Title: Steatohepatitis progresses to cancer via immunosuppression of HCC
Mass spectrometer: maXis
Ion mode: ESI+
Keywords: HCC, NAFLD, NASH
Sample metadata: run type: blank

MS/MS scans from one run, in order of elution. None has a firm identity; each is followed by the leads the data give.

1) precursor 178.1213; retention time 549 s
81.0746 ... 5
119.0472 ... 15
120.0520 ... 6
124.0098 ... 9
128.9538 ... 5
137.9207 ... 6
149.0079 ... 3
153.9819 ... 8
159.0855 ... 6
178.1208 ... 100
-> Mass differences fit C3H9N to 119.0472. Ion formula probably C11H16NO+. A better scan would help confirm this.

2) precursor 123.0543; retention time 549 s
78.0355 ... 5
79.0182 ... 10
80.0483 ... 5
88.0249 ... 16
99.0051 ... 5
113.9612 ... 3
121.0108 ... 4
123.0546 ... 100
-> Mass differences fit HNCO to 80.0483. C6H7N2O+; most likely C6H6N2O as [M+H]+. No structure assigned.

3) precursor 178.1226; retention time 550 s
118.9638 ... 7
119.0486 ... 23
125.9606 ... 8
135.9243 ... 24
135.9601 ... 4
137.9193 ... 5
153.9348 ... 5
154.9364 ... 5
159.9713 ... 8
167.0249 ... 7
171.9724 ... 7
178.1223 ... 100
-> Mass differences fit C3H9N to 119.0486. Ion formula probably C11H16NO+. A better scan would help confirm this.

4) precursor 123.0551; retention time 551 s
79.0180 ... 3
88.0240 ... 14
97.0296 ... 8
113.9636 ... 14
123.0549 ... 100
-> Ion formula probably C6H7N2O+. A better scan would help confirm this.

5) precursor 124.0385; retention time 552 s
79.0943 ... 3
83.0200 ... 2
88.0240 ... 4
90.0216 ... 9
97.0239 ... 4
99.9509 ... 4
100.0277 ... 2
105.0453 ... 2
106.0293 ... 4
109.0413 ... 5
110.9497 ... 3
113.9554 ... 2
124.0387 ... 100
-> Ion formula probably C6H6NO2+. A better scan would help confirm this.

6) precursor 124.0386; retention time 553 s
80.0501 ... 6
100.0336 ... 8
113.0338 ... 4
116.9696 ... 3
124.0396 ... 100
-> The ion is C6H6NO2+. A better scan would help confirm this.

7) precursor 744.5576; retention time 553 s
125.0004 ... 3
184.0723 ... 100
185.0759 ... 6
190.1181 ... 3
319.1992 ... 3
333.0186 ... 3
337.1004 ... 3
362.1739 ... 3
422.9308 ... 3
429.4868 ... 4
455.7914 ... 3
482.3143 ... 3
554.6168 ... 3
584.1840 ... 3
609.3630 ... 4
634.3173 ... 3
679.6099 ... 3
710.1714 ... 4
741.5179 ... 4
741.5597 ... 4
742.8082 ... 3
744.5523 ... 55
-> Ion formula probably C41H79NO8P+. Class: Glycerophospholipids.

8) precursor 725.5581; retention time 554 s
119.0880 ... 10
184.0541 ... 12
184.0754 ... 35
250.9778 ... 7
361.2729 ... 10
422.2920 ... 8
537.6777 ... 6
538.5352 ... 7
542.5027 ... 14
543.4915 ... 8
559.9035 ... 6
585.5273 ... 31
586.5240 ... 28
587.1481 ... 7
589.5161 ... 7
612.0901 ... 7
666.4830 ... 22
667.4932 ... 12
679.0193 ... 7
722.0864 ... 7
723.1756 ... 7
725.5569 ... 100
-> Mass differences fit C3H9N to 666.4830. A weak lead: SM 36:3;O3, C41H79N2O7P, [M+H-H2O]+.

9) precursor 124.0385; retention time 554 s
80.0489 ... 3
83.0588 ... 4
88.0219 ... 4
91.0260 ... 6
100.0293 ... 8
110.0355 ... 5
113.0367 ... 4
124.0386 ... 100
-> Mass differences fit CO2 to 80.0489. The ion is C6H6NO2+. A better scan would help confirm this.

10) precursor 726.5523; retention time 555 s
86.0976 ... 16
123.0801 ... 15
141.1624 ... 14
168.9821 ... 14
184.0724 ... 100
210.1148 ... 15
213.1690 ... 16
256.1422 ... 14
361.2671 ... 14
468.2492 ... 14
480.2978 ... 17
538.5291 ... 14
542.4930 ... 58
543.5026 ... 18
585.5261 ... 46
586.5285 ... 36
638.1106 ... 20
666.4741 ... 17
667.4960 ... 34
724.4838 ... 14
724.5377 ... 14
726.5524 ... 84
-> No confident formula. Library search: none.

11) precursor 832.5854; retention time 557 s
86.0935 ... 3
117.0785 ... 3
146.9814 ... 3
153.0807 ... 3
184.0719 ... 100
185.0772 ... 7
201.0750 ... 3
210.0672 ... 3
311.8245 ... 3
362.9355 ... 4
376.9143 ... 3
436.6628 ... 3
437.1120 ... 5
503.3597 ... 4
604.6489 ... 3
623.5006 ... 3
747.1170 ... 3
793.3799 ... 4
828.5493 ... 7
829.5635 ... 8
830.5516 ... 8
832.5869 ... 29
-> Probably PC 40:7, C48H82NO8P, as [M+H]+.

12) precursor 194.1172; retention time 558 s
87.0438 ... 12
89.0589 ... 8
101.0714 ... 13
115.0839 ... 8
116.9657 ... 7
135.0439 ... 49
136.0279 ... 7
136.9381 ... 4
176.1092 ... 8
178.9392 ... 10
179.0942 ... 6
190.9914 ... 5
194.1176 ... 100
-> Mass differences fit C3H9N to 135.0439. Ion formula probably C11H16NO2+.

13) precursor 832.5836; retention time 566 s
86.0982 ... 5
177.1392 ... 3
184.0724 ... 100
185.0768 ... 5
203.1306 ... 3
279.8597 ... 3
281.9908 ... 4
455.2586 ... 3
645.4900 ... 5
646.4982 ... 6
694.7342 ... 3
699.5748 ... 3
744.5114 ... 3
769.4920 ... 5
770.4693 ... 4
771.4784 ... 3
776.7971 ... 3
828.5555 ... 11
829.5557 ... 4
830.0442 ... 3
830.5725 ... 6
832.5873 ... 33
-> Probably PC 40:7, C48H82NO8P, as [M+H]+.

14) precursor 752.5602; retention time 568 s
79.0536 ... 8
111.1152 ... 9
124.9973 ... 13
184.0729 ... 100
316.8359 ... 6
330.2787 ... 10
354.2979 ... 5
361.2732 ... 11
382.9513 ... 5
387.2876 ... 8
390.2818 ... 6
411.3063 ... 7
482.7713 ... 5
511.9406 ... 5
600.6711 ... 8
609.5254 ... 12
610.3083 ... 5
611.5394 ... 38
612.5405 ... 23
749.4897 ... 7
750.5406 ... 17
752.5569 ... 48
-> Mass differences fit C2H8NO4P to 611.5394. Ion formula probably C43H79NO7P+. Class: Glycerophospholipids.

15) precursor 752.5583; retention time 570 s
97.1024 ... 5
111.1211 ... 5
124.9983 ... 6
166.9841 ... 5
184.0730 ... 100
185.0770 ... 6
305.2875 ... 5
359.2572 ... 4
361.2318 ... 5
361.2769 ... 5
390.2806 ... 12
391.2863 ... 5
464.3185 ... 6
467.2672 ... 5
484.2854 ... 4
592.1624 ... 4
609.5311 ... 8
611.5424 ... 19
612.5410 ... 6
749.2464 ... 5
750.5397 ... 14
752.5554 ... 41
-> Mass differences fit C2H8NO4P to 611.5424. Ion formula probably C43H79NO7P+. Class: Glycerophospholipids.

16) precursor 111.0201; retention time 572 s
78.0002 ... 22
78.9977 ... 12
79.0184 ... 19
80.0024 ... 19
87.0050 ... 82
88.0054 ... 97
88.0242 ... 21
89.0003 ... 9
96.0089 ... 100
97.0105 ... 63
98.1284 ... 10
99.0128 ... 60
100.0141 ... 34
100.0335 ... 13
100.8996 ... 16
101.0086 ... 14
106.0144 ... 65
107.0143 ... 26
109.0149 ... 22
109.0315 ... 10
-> Ion formula probably C2H8O3P+. Some main peaks are unassigned, so the spectrum may be mixed.

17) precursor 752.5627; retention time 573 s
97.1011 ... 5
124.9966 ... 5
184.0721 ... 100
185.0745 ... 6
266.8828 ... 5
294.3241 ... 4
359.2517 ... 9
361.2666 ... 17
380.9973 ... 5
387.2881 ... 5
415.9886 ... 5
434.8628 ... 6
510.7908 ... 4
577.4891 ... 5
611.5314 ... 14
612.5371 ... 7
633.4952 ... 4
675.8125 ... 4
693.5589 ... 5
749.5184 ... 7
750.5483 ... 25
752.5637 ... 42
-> Ion formula probably C43H79NO7P+. A better scan would help confirm this.

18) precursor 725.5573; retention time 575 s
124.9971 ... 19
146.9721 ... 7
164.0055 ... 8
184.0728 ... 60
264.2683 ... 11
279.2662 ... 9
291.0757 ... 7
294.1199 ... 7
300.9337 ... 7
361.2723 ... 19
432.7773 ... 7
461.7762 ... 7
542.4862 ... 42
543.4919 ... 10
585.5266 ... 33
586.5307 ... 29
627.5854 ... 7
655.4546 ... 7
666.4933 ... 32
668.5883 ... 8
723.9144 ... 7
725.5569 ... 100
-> Mass differences fit H3PO4 to 627.5854. Ion formula probably C41H78N2O6P+.

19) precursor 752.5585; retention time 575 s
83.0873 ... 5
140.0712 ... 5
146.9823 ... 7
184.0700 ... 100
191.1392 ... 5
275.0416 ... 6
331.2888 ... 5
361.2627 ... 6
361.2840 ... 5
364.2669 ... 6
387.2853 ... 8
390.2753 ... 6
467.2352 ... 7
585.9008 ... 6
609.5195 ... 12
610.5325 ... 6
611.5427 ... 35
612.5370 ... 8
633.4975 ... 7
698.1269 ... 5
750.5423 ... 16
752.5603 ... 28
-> Mass differences fit C2H8NO4P to 611.5427. Ion formula probably C43H79NO7P+.

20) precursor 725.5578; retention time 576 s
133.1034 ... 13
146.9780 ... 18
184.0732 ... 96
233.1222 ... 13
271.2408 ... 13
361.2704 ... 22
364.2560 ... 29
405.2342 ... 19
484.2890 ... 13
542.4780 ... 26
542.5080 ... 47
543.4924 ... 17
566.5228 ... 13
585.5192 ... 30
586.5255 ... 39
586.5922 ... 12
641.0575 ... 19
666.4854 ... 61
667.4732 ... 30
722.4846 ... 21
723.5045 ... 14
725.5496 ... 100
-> Mass differences fit C3H9N to 666.4854. No confident formula. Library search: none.

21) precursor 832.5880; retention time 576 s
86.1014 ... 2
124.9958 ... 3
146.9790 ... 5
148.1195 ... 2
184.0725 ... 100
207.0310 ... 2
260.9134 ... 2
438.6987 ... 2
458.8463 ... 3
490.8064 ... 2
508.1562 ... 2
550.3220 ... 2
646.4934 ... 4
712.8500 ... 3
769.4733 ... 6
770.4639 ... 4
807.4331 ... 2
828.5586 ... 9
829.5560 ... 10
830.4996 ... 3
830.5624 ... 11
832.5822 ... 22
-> Probably PC 40:7, C48H82NO8P, as [M+H]+.

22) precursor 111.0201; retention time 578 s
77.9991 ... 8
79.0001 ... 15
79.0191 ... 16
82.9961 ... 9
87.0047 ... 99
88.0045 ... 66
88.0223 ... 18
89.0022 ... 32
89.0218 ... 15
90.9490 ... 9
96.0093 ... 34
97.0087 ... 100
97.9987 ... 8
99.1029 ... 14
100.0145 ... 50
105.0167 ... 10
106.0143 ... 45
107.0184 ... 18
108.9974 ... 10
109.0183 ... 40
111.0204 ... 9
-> No confident formula. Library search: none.
